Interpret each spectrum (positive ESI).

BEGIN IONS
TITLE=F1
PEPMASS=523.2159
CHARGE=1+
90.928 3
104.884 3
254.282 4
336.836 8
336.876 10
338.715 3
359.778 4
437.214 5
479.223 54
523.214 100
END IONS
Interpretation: Ion formula probably C24H36NaO11+. Another ion of the same compound would help confirm this. It comes off at 321 s.

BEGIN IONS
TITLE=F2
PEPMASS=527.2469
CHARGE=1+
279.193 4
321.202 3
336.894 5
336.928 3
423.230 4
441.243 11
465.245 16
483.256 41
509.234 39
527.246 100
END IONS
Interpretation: C24H40NaO11+; most likely C24H40O11 as [M+Na]+. No structure assigned. It comes off at 331 s.
Peak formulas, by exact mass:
279.193 C15H28NaO3+
465.245 C23H38NaO8+ (CH2O3 lost)
483.256 C23H40NaO9+ (CO2 lost)
509.234 C24H38NaO10+ (H2O lost)
527.246 precursor

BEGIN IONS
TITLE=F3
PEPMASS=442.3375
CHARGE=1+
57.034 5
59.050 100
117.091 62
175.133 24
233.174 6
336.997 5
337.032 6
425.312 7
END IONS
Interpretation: [M+NH4]+ of C21H44O8, probably PPG (7), CC(O)COC(C)COC(C)COC(C)COC(C)COC(C)COC(C)CO. Likely class: Organooxygen compounds. It comes off at 371 s.
Candidates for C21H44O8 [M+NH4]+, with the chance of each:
PPG (7), CC(O)COC(C)COC(C)COC(C)COC(C)COC(C)COC(C)CO 0.86
CC(O)COCC(C)OCC(C)OCC(C)OCC(C)OCC(C)OCC(C)O 0.03
not listed 0.11
Peak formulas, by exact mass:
57.034 C3H5O+
59.050 C3H7O+
117.091 C6H13O2+
175.133 C9H19O3+
425.312 C21H45O8+ (NH3 lost)

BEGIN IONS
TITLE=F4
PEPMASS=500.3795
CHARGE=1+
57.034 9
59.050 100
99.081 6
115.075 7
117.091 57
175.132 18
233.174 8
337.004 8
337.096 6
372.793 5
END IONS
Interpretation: [M+NH4]+ of C24H50O9, probably PPG (8), CC(O)COC(C)COC(C)COC(C)COC(C)COC(C)COC(C)COC(C)CO. Likely class: Organooxygen compounds. It comes off at 401 s.
Candidates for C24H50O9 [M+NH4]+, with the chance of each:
PPG (8), CC(O)COC(C)COC(C)COC(C)COC(C)COC(C)COC(C)COC(C)CO 0.71
CC(O)COC(C)COC(C)COC(C)COCC(C)OCC(C)OCC(C)OCC(C)O 0.06
not listed 0.23
Peak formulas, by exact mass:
57.034 C3H5O+
59.050 C3H7O+
99.081 C6H11O+
115.075 C6H11O2+
117.091 C6H13O2+
175.132 C9H19O3+
233.174 C12H25O4+

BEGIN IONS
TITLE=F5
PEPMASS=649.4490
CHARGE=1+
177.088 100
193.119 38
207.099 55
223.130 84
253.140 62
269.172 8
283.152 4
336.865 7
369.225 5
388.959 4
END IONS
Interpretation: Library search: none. Candidate ion formulas, none certain: C32H66NaO11+ (78% of fragment height). It comes off at 442 s.

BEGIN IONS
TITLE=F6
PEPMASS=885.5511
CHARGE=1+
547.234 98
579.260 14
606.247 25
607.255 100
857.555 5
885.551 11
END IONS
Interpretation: Tentatively Pheophytin-b, C=Cc1c(C)c2cc3nc(c4c5[nH]c(cc6nc(cc1[nH]2)C(C=O)=C6CC)c(C)c5C(=O)C4C(=O)OC)C(CCC(=O)OCC=C(C)CCCC(C)CCCC(C)CCCC(C)C)C3C or a related isomer (C55H72N4O6, [M+H]+). Likely class: Tetrapyrroles and derivatives. It comes off at 454 s.
Candidates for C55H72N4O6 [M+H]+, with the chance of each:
Pheophytin-b, C=Cc1c(C)c2cc3nc(c4c5[nH]c(cc6nc(cc1[nH]2)C(C=O)=C6CC)c(C)c5C(=O)C4C(=O)OC)C(CCC(=O)OCC=C(C)CCCC(C)CCCC(C)CCCC(C)C)C3C 0.67
not listed 0.33
Peak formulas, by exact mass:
547.234 C33H31N4O4+
579.260 C34H35N4O5+
606.247 C35H34N4O6+•
607.255 C35H35N4O6+
857.555 C54H73N4O5+ (CO lost)
885.551 precursor

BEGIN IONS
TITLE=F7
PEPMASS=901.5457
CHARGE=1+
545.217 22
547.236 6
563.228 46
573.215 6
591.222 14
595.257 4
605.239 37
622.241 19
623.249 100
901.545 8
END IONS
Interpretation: Ion formula probably C55H73N4O7+. It comes off at 466 s.
Candidates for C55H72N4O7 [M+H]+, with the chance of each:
C=CC1=C(C)C2=NC1=CC1=NC(=C(CC)C1=CO)C=c1[nH]c3c(c1C)C(=O)C(O)(C(=O)OC)C=3C1=NC(=C2)C(C)C1CCC(=O)OCC=C(C)CCCC(C)CCCC(C)CCCC(C)C 0.50
not listed 0.50
Peak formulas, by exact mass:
547.236 C33H31N4O4+
563.228 C33H31N4O5+
573.215 C34H29N4O5+
591.222 C34H31N4O6+
595.257 C34H35N4O6+
605.239 C35H33N4O6+
622.241 C35H34N4O7+•
623.249 C35H35N4O7+
901.545 precursor

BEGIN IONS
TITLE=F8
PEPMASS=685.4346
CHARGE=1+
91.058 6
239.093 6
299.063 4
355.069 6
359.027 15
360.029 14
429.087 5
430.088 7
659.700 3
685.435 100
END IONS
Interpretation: Ion formula C42H63NaO4P+; adduct and structure open. Another ion of the same compound would help confirm this. It comes off at 468 s.

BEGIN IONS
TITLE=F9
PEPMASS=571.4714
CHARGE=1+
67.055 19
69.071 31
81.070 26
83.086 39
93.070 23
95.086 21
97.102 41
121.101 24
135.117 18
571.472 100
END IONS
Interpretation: Ion formula probably C37H63O4+. It comes off at 479 s.
Peak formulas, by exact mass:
67.055 C5H7+
69.071 C5H9+
81.070 C6H9+
83.086 C6H11+
93.070 C7H9+
95.086 C7H11+
97.102 C7H13+
121.101 C9H13+
135.117 C10H15+
571.472 precursor

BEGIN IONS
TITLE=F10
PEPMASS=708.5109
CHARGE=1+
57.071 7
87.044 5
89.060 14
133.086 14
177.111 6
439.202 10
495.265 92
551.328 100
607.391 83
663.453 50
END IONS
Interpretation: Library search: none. Formula: undetermined. Mass differences fit C2H7N to 663.453. Small ions: 89.060 C4H9O2+, 57.071 C4H9+. It comes off at 486 s.

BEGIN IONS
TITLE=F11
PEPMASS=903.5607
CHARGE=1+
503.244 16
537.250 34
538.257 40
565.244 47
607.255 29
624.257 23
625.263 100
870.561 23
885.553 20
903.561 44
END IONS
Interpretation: Tentatively C=Cc1c(C)c2cc3nc(c4c5nc(cc6[nH]c(cc1[nH]2)c(C)c6CC)C(C)=C5C(=O)OC4(O)C(=O)OC)C(CCC(=O)OCC=C(C)CCCC(C)CCCC(C)CCCC(C)C)C3C or a related isomer (C55H74N4O7, [M+H]+). Likely class: Tetrapyrroles and derivatives. It comes off at 488 s.
Candidates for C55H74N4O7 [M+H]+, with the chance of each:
C=Cc1c(C)c2cc3nc(c4c5nc(cc6[nH]c(cc1[nH]2)c(C)c6CC)C(C)=C5C(=O)OC4(O)C(=O)OC)C(CCC(=O)OCC=C(C)CCCC(C)CCCC(C)CCCC(C)C)C3C 0.60
not listed 0.40
Peak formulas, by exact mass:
537.250 C32H33N4O4+
565.244 C33H33N4O5+
607.255 C35H35N4O6+
624.257 C35H36N4O7+•
625.263 C35H37N4O7+
885.553 C55H73N4O6+ (H2O lost)
903.561 precursor

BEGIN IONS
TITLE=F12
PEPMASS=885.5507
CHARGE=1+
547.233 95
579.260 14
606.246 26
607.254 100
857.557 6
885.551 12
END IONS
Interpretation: Tentatively Pheophytin-b, C=Cc1c(C)c2cc3nc(c4c5[nH]c(cc6nc(cc1[nH]2)C(C=O)=C6CC)c(C)c5C(=O)C4C(=O)OC)C(CCC(=O)OCC=C(C)CCCC(C)CCCC(C)CCCC(C)C)C3C or a related isomer (C55H72N4O6, [M+H]+). Likely class: Tetrapyrroles and derivatives. It comes off at 489 s.
Candidates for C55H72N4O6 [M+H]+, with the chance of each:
Pheophytin-b, C=Cc1c(C)c2cc3nc(c4c5[nH]c(cc6nc(cc1[nH]2)C(C=O)=C6CC)c(C)c5C(=O)C4C(=O)OC)C(CCC(=O)OCC=C(C)CCCC(C)CCCC(C)CCCC(C)C)C3C 0.67
not listed 0.33
Peak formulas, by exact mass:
547.233 C33H31N4O4+
579.260 C34H35N4O5+
606.246 C35H34N4O6+•
607.254 C35H35N4O6+
857.557 C54H73N4O5+ (CO lost)
885.551 precursor

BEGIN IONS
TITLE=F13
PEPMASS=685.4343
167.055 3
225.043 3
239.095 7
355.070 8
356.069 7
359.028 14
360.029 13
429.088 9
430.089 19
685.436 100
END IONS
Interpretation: Ion formula C42H63NaO4P+; adduct and structure open. Another ion of the same compound would help confirm this. It comes off at 496 s.

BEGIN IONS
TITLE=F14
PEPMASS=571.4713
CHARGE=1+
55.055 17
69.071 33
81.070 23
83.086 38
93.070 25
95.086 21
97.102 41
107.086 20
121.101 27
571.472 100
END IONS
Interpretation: Ion formula probably C37H63O4+. It comes off at 501 s.
Peak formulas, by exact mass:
55.055 C4H7+
69.071 C5H9+
81.070 C6H9+
83.086 C6H11+
93.070 C7H9+
95.086 C7H11+
97.102 C7H13+
107.086 C8H11+
121.101 C9H13+
571.472 precursor

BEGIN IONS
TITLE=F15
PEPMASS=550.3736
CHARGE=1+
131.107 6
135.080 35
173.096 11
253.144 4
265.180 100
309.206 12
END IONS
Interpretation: [M+NH4]+ of C31H48O7; best candidate, uncertain: CCCCOCCOCC(O)COc1ccc(C(C)(C)c2ccc(OCC(O)COCCCC)cc2)cc1. Likely class: Benzene and substituted derivatives. It comes off at 501 s.
Candidates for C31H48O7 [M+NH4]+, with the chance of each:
CCCCOCCOCC(O)COc1ccc(C(C)(C)c2ccc(OCC(O)COCCCC)cc2)cc1 0.65
CC(C)COCCOCC(O)COc1ccc(C(C)(C)c2ccc(OCC(O)COCC(C)C)cc2)cc1 (in silico) 0.03
not listed 0.32
Peak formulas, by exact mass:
131.107 C7H15O2+
135.080 C9H11O+
173.096 C12H13O+
253.144 C14H21O4+
265.180 C16H25O3+
309.206 C18H29O4+

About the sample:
Sample origin: Pachystachys lutea
Instrument: Orbitrap Fusion
Material: stem
Setting: botanical garden, adult live plants
Study: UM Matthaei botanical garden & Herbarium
